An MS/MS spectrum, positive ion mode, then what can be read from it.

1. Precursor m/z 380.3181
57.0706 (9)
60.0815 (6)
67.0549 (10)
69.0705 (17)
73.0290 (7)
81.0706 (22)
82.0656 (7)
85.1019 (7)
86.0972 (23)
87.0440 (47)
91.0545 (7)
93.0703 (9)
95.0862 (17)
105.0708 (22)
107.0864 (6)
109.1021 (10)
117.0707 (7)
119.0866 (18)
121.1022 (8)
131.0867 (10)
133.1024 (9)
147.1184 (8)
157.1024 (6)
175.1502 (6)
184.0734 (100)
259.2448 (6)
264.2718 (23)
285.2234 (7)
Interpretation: Small ions: 121.1022 C9H13+, 117.0707 C9H9+, 109.1021 C8H13+, 107.0864 C8H11+, 105.0708 C8H9+, 95.0862 C7H11+, 93.0703 C7H9+, 91.0545 C7H7+, 87.0440 C4H7O2+, 86.0972 C5H12N+, 85.1019 C6H13+, 82.0656 C5H8N+, 81.0706 C6H9+, 73.0290 C3H5O2+, 69.0705 C5H9+, 67.0549 C5H7+, 60.0815 C3H10N+, 57.0706 C4H9+. Formula: undetermined. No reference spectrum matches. RT = 4.8 min

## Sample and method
Sample origin: Mus musculus
Instrument: Q-Exactive
Preparation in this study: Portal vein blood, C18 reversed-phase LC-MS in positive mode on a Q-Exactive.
Sample metadata: treatment: air (control); time: 4 weeks; medium: high-fat diet; material: portal vein blood; method: C18 reversed-phase, positive mode, Q-Exactive; latitude and longitude as deposited: 32.84 N, 117.26 W; genotype: LDLR knockout
Dataset: Mouse Blood Metabolites
Keywords: Mouse, Blood
